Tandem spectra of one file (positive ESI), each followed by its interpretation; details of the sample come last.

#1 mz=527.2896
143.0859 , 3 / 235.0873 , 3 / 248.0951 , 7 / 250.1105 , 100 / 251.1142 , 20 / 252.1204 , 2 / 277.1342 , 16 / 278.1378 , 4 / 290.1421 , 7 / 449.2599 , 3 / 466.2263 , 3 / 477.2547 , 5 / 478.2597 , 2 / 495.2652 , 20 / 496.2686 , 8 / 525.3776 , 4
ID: Mass differences fit CH4O to 495.2652. Formula candidates: C33H39N2O4+ 0.11. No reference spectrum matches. RT = 1900 s

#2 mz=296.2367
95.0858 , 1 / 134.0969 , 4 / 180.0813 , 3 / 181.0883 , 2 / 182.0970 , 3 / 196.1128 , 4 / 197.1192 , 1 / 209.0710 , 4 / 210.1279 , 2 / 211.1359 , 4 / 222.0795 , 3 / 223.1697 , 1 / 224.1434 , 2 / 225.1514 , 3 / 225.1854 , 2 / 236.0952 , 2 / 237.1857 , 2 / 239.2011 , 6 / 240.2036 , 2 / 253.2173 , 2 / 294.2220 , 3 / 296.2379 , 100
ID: Best ion formula, uncertain: C21H30N+. RT = 1873 s

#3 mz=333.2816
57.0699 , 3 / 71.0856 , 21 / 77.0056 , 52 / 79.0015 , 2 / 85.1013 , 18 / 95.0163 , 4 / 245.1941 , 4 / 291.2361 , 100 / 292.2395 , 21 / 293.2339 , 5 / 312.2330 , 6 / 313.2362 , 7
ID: Mass differences fit C3H6 to 291.2361. Fragments with one fitting formula: 85.1013 C6H13+, 71.0856 C5H11+. Formula candidates: C19H41O2S+ 0.21. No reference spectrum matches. RT = 1884 s

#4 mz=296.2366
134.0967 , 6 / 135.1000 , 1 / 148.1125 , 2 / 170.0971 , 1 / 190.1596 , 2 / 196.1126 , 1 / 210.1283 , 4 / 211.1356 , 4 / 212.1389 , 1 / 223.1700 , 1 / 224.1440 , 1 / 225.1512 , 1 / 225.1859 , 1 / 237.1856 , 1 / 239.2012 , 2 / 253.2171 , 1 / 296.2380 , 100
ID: Ion C21H30N+, likely [M+H]+ of C21H29N; structure open. This scan alone may not settle the call. RT = 1887 s.
Peaks:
- m/z 134.0967 C9H12N+
- m/z 148.1125 C10H14N+
- m/z 170.0971 C12H12N+
- m/z 190.1596 C13H20N+
- m/z 196.1126 C14H14N+
- m/z 210.1283 C15H16N+
- m/z 211.1356 C15H17N+•
- m/z 224.1440 C16H18N+
- m/z 225.1512 C16H19N+•
- m/z 296.2380 precursor

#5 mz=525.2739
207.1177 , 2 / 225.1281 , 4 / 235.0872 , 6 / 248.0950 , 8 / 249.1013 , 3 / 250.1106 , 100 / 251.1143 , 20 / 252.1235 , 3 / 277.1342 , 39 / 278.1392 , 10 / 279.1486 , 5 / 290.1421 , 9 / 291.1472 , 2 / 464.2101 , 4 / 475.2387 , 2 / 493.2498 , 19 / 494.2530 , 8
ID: Best ion formula, uncertain: C33H37N2O4+. RT = 1872 s.
Peaks:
- m/z 235.0872 C15H11N2O+
- m/z 250.1106 C16H14N2O+•
- m/z 277.1342 C18H17N2O+
- m/z 279.1486 C18H19N2O+
- m/z 493.2498 C32H33N2O3+

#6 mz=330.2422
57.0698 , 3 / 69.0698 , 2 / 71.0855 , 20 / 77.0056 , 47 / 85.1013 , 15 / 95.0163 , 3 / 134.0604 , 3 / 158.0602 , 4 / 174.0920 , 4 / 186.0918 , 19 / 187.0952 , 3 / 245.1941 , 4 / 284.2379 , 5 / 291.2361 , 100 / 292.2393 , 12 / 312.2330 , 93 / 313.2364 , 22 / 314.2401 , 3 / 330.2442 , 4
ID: Mass differences fit H2O to 312.2330. Fragments with one fitting formula: 85.1013 C6H13+, 71.0855 C5H11+. Formula: undetermined. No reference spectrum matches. RT = 1882 s

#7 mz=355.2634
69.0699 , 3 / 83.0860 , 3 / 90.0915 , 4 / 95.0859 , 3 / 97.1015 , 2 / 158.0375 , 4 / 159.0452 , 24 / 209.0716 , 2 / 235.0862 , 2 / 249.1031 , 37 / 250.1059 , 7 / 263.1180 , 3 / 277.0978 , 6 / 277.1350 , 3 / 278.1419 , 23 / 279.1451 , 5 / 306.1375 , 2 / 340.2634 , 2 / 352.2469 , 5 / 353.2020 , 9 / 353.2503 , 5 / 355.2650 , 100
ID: Reads as calcium adduct ion (CaC18H39N2O2+). RT = 1888 s

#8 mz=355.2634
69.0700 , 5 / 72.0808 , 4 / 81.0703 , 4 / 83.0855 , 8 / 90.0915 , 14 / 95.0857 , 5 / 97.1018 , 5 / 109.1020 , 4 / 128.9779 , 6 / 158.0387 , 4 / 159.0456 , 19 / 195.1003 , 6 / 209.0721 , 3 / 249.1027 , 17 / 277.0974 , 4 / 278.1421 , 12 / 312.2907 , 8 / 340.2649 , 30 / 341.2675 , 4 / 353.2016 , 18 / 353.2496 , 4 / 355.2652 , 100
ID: Reads as calcium adduct ion (CaC18H39N2O2+). RT = 1882 s

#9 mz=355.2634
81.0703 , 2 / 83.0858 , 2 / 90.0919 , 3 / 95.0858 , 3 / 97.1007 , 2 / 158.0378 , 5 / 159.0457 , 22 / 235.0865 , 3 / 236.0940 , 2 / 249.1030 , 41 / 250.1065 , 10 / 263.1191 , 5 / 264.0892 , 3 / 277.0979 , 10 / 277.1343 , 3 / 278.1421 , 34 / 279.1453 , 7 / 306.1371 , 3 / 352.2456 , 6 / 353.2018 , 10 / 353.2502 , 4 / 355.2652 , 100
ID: Reads as calcium adduct ion (CaC18H39N2O2+). RT = 1890 s

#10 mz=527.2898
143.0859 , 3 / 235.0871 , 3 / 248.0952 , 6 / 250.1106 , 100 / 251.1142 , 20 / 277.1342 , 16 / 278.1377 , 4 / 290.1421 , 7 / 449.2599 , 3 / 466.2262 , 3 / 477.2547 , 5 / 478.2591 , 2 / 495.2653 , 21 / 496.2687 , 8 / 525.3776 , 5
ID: Mass differences fit CH4O to 495.2653. Formula candidates: C33H39N2O4+ 0.10. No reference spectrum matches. RT = 1902 s

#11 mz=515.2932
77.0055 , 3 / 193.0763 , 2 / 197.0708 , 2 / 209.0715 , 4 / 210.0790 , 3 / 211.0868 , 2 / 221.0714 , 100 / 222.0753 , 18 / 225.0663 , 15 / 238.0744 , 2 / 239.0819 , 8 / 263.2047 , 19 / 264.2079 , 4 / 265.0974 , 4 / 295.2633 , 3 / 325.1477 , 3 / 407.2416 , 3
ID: Formula candidates: C29H43N2O4S+ 0.16. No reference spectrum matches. RT = 1870 s

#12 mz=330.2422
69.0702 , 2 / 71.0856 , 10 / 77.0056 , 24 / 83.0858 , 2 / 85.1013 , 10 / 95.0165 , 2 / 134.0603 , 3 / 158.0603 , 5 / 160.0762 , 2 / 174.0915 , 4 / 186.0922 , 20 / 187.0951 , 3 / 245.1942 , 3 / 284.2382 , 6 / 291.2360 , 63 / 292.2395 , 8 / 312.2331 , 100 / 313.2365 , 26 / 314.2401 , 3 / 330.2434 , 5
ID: Ion C21H32NO2+, likely [M+H]+ of C21H31NO2; structure open. This scan alone may not settle the call. RT = 1880 s.
Peaks:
- m/z 71.0856 C5H11+
- m/z 85.1013 C6H13+
- m/z 158.0603 C10H8NO+
- m/z 186.0922 C12H12NO+
- m/z 284.2382 C20H30N+
- m/z 312.2331 C21H30NO+
- m/z 330.2434 precursor

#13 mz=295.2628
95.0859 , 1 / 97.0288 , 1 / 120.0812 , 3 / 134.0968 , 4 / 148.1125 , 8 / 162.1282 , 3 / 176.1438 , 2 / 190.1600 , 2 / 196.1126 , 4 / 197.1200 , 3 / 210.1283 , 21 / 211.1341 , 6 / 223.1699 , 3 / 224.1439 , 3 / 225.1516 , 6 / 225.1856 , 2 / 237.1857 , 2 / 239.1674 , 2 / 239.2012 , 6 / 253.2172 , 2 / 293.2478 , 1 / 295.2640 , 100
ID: Mass differences fit C4H8 to 239.2012. Fragments with one fitting formula: 95.0859 C7H11+. Formula: undetermined. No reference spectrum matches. RT = 1902 s

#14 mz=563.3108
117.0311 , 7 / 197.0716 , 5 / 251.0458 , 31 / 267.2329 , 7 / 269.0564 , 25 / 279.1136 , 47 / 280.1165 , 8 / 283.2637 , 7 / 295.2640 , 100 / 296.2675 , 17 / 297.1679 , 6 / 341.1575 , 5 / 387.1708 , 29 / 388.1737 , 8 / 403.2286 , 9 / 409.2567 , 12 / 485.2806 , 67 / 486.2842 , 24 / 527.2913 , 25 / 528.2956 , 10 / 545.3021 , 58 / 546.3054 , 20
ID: Ion C33H43N2O6+, likely [M+H]+ of C33H42N2O6; structure open. RT = 1867 s.
Peaks:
- m/z 197.0716 C12H9N2O+
- m/z 267.2329 C17H31O2+
- m/z 269.0564 C14H9N2O4+
- m/z 279.1136 C17H15N2O2+
- m/z 283.2637 C18H35O2+
- m/z 295.2640 C19H35O2+
- m/z 387.1708 C24H23N2O3+
- m/z 403.2286 C27H31O3+
- m/z 409.2567 C23H37O6+
- m/z 485.2806 C31H37N2O3+
- m/z 527.2913 C33H39N2O4+
- m/z 545.3021 C33H41N2O5+

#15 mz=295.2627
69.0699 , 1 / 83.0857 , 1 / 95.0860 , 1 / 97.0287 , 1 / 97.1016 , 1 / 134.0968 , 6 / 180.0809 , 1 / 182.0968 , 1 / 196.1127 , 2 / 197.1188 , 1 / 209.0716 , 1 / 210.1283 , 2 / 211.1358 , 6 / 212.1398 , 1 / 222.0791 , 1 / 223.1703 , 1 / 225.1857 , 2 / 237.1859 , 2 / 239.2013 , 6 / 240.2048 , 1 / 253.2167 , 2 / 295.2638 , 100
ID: Ion C19H35O2+, likely [M+H]+ of C19H34O2; structure open. RT = 1879 s

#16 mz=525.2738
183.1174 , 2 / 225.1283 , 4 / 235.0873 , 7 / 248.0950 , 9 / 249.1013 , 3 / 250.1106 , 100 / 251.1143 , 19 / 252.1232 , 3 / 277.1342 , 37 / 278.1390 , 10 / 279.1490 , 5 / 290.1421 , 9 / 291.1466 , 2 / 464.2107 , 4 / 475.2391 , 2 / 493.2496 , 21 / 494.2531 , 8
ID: Best ion formula, uncertain: C33H37N2O4+. RT = 1874 s.
Peaks:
- m/z 225.1283 C16H17O+
- m/z 235.0873 C15H11N2O+
- m/z 250.1106 C16H14N2O+•
- m/z 277.1342 C18H17N2O+
- m/z 279.1490 C18H19N2O+
- m/z 493.2496 C32H33N2O3+

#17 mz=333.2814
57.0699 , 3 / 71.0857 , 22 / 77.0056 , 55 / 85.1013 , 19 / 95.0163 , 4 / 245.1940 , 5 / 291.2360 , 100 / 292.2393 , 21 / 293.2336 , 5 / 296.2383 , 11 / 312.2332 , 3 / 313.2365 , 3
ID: Mass differences fit C3H6 to 291.2360. Fragments with one fitting formula: 85.1013 C6H13+, 71.0857 C5H11+. Formula candidates: C19H41O2S+ 0.18. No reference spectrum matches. RT = 1890 s

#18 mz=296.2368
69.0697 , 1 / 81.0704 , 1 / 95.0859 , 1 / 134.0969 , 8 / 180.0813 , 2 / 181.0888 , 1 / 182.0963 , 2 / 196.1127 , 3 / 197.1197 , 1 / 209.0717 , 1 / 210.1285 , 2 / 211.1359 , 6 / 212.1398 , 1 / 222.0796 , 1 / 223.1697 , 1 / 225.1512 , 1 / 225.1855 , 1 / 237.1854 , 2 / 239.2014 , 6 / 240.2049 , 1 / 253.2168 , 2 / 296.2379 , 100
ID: Best ion formula, uncertain: C21H30N+. RT = 1881 s.
Peaks:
- m/z 69.0697 C5H9+
- m/z 81.0704 C6H9+
- m/z 95.0859 C7H11+
- m/z 134.0969 C9H12N+
- m/z 182.0963 C13H12N+
- m/z 196.1127 C14H14N+
- m/z 197.1197 C14H15N+•
- m/z 210.1285 C15H16N+
- m/z 211.1359 C15H17N+•
- m/z 225.1512 C16H19N+•
- m/z 296.2379 precursor

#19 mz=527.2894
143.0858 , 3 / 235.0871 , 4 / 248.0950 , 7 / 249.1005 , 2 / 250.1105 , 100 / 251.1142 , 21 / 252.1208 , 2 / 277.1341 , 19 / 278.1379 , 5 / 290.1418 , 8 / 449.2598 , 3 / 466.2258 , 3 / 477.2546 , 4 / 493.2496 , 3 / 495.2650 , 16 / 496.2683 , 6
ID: Mass differences fit CH4O to 495.2650. Formula candidates: C33H39N2O4+ 0.11. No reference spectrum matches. RT = 1883 s

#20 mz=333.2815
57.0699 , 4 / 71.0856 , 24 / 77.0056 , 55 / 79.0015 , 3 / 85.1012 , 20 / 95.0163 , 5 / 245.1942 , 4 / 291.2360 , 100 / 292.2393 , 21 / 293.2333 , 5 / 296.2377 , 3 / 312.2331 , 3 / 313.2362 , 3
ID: Mass differences fit C3H6 to 291.2360. Fragments with one fitting formula: 85.1012 C6H13+, 71.0856 C5H11+. Formula candidates: C19H41O2S+ 0.17. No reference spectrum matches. RT = 1886 s

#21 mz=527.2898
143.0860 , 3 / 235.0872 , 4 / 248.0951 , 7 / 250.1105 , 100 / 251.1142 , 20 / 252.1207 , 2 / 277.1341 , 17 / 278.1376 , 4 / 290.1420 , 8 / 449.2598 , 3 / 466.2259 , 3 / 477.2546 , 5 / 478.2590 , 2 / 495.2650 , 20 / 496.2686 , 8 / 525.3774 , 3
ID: Mass differences fit CH4O to 495.2650. Formula candidates: C33H39N2O4+ 0.10. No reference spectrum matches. RT = 1899 s

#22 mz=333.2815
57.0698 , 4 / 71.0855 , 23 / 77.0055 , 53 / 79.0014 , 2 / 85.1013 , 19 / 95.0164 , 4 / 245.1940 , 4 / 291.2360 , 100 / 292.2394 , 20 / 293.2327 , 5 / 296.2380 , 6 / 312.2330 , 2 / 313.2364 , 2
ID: Mass differences fit C3H6 to 291.2360. Fragments with one fitting formula: 85.1013 C6H13+, 71.0855 C5H11+. Formula candidates: C19H41O2S+ 0.17. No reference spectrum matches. RT = 1888 s

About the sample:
Organism: Pseudomonas aurantiaca
Instrument: maXis
Preparation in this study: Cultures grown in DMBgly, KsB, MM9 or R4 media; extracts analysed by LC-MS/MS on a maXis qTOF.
Strain: PB-St2
Study: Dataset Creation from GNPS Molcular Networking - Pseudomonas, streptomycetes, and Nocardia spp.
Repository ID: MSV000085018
